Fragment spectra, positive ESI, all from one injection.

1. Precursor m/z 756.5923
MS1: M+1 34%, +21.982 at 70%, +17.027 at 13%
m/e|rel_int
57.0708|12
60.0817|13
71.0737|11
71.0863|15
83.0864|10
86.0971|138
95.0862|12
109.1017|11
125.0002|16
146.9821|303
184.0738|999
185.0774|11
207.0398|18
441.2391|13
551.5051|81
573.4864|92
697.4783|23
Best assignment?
Best ion formula, uncertain: C43H83NO7P+. RT 11.7 min. Energy setting: 27.5.
Assigned peaks: 551.5051 C35H67O4+; 184.0738 C5H15NO4P+; 86.0971 C5H12N+

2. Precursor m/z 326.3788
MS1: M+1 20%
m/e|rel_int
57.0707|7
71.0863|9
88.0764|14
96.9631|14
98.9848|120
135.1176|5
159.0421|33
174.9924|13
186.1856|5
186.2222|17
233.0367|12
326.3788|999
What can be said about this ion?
Best ion formula, uncertain: C22H48N+. RT 11.8 min. Energy setting: 27.5.

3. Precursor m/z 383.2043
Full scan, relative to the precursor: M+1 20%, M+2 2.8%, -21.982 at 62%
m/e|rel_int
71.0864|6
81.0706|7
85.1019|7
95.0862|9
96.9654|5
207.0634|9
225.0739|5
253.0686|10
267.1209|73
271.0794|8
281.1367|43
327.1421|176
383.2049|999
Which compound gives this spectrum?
Likely Tributyl citrate, CCCCOC(=O)CC(O)(CC(=O)OCCCC)C(=O)OCCCC (C18H32O7, [M+Na]+). Likely class: Carboxylic acids and derivatives. (p = 0.89). RT 11.7 min. Energy setting: 27.5.
Ranked candidates for C18H32O7 [M+Na]+: 0.89 Tributyl citrate, CCCCOC(=O)CC(O)(CC(=O)OCCCC)C(=O)OCCCC; 0.06 tris(2-methylpropyl) 2-hydroxypropane-1,2,3-tricarboxylate, CC(C)COC(=O)CC(O)(CC(=O)OCC(C)C)C(=O)OCC(C)C; 0.05 other
Assigned peaks: 383.2049 precursor; 327.1421 C14H24NaO7+ loss of C4H8; 281.1367 C13H22NaO5+; 271.0794 C10H16NaO7+; 267.1209 C12H20NaO5+; 253.0686 C10H14NaO6+; 207.0634 C9H12NaO4+; 95.0862 C7H11+; 85.1019 C6H13+; 81.0706 C6H9+

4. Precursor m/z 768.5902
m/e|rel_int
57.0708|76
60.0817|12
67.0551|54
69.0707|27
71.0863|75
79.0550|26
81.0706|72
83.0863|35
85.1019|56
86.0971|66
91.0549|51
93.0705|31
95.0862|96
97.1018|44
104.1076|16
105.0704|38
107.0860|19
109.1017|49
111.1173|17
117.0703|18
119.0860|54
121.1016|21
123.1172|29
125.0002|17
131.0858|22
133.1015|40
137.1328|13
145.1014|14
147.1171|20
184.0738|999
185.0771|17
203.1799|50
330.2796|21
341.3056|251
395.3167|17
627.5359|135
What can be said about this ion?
Best ion formula, uncertain: C44H83NO7P+. Likely class: Glycerophospholipids. (p = 0.85) The spectrum may be mixed. RT 11.7 min. Energy setting: 27.5.
Assigned peaks: 627.5359 C41H71O4+; 341.3056 C21H41O3+; 203.1799 C15H23+; 184.0738 C5H15NO4P+; 133.1015 C10H13+; 119.0860 C9H11+; 109.1017 C8H13+; 97.1018 C7H13+; 95.0862 C7H11+; 91.0549 C7H7+; 86.0971 C5H12N+; 85.1019 C6H13+; 81.0706 C6H9+; 71.0863 C5H11+; 67.0551 C5H7+; 57.0708 C4H9+

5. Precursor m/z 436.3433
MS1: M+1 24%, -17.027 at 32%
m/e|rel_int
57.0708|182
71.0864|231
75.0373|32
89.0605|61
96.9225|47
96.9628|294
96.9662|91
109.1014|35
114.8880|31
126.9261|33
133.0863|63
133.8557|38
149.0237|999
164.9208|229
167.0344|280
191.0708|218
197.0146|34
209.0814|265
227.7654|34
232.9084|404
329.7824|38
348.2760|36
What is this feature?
[M+NH4]+ of C26H42O4; a weak lead is Diisononyl phthalate, CC(C)CCCCCCOC(=O)c1ccccc1C(=O)OCCCCCCC(C)C or something close to it. Likely class: Benzene and substituted derivatives. (p = 0.67). RT 11.6 min. Energy setting: 27.5.
Ranked candidates for C26H42O4 [M+NH4]+: 0.26 Diisononyl phthalate, CC(C)CCCCCCOC(=O)c1ccccc1C(=O)OCCCCCCC(C)C; 0.03 3-O-pentadecyl 1-O-propyl benzene-1,3-dicarboxylate, CCCCCCCCCCCCCCCOC(=O)c1cccc(C(=O)OCCC)c1; 0.03 Dinonyl phthalate, CCCCCCCCCOC(=O)c1ccccc1C(=O)OCCCCCCCCC; 0.03 Octyl decyl phthalate, CCCCCCCCCCOC(=O)c1ccccc1C(=O)OCCCCCCCC; 0.65 other
Assigned peaks: 209.0814 C11H13O4+; 191.0708 C11H11O3+; 167.0344 C8H7O4+; 149.0237 C8H5O3+; 71.0864 C5H11+; 57.0708 C4H9+

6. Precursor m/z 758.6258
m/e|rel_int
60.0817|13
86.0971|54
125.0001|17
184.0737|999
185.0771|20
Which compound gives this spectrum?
[M+H]+ of SM 38:2;O2, C43H85N2O6P. What was isolated is the M+1 isotope of that ion. (p = 0.93) The spectrum may be mixed. RT 11.7 min. Energy setting: 27.5.

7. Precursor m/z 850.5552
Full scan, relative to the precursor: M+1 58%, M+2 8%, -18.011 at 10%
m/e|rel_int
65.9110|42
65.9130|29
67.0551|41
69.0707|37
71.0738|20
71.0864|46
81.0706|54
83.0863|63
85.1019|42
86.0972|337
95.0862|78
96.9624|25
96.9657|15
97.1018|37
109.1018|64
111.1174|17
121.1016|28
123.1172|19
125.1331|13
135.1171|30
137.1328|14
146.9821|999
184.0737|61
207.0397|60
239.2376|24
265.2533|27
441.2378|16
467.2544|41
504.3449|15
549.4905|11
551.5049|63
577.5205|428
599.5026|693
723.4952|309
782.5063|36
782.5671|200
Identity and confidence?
Fragments with one fitting formula: 109.1018 C8H13+, 95.0862 C7H11+, 86.0972 C5H12N+, 83.0863 C6H11+. RT 11.6 min. Energy setting: 27.5.

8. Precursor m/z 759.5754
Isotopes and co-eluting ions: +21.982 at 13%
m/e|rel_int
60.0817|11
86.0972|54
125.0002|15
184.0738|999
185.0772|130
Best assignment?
[M+H]+ of PC 34:2, C42H80NO8P. What was isolated is the M+1 isotope of that ion. (p = 0.92). RT 11.8 min. Energy setting: 27.5.

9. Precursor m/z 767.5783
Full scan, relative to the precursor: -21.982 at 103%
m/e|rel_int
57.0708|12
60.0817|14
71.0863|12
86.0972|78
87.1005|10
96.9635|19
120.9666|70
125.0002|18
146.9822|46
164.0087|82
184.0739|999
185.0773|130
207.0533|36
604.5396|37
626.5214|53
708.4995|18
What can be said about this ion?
Composition C44H81NO7P+; not identified further. What was isolated is the M+1 isotope of that ion. (p = 0.98). RT 11.7 min. Energy setting: 27.5.

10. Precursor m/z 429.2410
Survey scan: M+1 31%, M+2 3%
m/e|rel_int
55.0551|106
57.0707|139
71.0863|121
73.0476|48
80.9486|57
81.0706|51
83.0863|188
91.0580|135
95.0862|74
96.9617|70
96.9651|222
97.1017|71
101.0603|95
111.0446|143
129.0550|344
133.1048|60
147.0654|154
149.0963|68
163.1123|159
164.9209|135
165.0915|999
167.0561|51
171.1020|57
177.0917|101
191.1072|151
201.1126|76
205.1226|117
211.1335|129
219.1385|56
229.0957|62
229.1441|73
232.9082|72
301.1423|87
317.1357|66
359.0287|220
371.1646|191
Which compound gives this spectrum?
[M+K]+ of C24H38O4; best candidate, uncertain: 9'-Carboxy-alpha-chromanol, Cc1c(C)c2c(c(C)c1O)CCC(C)(CCCC(C)CCCC(C)C(=O)O)O2. This scan alone may not settle the call. (p = 0.56). RT 11.8 min. Energy setting: 27.5.
Ranked candidates for C24H38O4 [M+K]+: 0.56 9'-Carboxy-alpha-chromanol, Cc1c(C)c2c(c(C)c1O)CCC(C)(CCCC(C)CCCC(C)C(=O)O)O2; 0.44 other
Assigned peaks: 229.1441 C12H21O4+; 219.1385 C14H19O2+; 211.1335 C12H19O3+; 205.1226 C13H17O2+; 201.1126 C10H17O4+; 191.1072 C12H15O2+; 177.0917 C11H13O2+; 171.1020 C9H15O3+; 165.0915 C10H13O2+; 163.1123 C11H15O+; 149.0963 C10H13O+; 147.0654 C6H11O4+; 129.0550 C6H9O3+; 111.0446 C6H7O2+; 101.0603 C5H9O2+; 97.1017 C7H13+; 95.0862 C7H11+; 83.0863 C6H11+; 81.0706 C6H9+; 71.0863 C5H11+; 57.0707 C4H9+; 55.0551 C4H7+

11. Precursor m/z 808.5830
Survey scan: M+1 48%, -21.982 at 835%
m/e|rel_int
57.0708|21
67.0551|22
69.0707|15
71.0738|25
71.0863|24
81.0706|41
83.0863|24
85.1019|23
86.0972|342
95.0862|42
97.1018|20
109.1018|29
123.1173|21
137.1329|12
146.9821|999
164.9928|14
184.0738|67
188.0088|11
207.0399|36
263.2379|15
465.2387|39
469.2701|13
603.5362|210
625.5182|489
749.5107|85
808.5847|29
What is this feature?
Ion C44H84NNaO8P+, likely [M+Na]+ of C44H84NO8P; structure open. Likely class: Glycerophospholipids. (p = 0.72). RT 11.7 min. Energy setting: 27.5.
Assigned peaks: 808.5847 precursor; 749.5107 C41H75NaO8P+ loss of C3H9N; 603.5362 C39H71O4+; 146.9821 C2H5NaO4P+; 95.0862 C7H11+; 86.0972 C5H12N+; 81.0706 C6H9+

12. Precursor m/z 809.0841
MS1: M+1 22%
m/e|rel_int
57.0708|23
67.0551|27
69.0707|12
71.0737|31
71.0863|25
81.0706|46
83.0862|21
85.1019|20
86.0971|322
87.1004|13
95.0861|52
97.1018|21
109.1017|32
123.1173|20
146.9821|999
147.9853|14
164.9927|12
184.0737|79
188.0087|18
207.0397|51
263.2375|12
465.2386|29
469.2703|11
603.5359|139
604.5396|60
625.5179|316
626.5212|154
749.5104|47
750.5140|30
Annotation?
Fragments with one fitting formula: 95.0861 C7H11+, 86.0971 C5H12N+. RT 11.7 min. Energy setting: 27.5.

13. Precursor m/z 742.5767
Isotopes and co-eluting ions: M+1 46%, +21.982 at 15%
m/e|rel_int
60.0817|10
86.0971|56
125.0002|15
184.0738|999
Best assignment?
Likely the lipid PC O-34:3 (C42H80NO7P, [M+H]+). (p = 0.86). RT 11.8 min. Energy setting: 27.5.
Assigned peaks: 184.0738 C5H15NO4P+; 86.0971 C5H12N+

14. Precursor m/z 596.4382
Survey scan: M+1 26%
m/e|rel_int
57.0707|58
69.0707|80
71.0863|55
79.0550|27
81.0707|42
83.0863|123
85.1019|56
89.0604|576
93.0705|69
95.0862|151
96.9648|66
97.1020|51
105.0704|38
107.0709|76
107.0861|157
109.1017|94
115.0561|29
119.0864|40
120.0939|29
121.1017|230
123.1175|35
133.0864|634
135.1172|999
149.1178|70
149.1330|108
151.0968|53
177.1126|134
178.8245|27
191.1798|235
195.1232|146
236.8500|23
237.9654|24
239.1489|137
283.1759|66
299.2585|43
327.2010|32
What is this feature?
Best ion formula, uncertain: C30H62NO10+. (p = 0.52). RT 11.7 min. Energy setting: 27.5.
Assigned peaks: 299.2585 C18H35O3+; 283.1759 C12H27O7+; 239.1489 C10H23O6+; 195.1232 C8H19O5+; 191.1798 C14H23+; 177.1126 C8H17O4+; 151.0968 C6H15O4+; 149.1330 C11H17+; 149.1178 C7H17O3+; 135.1172 C10H15+; 133.0864 C6H13O3+; 121.1017 C9H13+; 119.0864 C9H11+; 109.1017 C8H13+; 107.0861 C8H11+; 107.0709 C4H11O3+; 97.1020 C7H13+; 95.0862 C7H11+; 93.0705 C7H9+; 89.0604 C4H9O2+; 85.1019 C6H13+; 83.0863 C6H11+; 81.0707 C6H9+; 71.0863 C5H11+; 69.0707 C5H9+; 57.0707 C4H9+

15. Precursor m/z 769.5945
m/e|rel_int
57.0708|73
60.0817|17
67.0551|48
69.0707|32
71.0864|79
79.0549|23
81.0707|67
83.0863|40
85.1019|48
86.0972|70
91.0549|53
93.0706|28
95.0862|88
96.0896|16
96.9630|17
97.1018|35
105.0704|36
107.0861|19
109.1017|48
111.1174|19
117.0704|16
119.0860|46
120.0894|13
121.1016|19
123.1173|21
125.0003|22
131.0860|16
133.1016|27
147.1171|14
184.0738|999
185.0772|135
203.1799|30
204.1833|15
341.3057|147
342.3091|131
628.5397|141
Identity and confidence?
Likely the lipid PC O-36:4 (C44H82NO7P, [M+H]+). What was isolated is the M+1 isotope of that ion. (p = 0.79) The spectrum may be mixed. RT 11.7 min. Energy setting: 27.5.

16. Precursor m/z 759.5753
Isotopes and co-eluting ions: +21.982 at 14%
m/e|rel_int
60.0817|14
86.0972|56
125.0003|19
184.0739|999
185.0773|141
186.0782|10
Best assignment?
Likely the lipid PC 34:2 (C42H80NO8P, [M+H]+). What was isolated is the M+1 isotope of that ion. (p = 0.88). RT 11.6 min. Energy setting: 27.5.

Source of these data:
Organism or sample type: Homo sapiens
Mass spectrometer: Thermo Q Exactive Orbitrap
Preparation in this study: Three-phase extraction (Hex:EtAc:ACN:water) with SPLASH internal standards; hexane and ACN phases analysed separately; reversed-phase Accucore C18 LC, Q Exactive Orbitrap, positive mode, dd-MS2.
Material: adipose tissue
Extract: acetonitrile phase (polar lipids)
Clinical group: healthy
Sample metadata: chromatography: Reversed phase; Thermo Accucore C18 (150 x 2.1mm,2.6um); extraction phase: ACN
Dataset: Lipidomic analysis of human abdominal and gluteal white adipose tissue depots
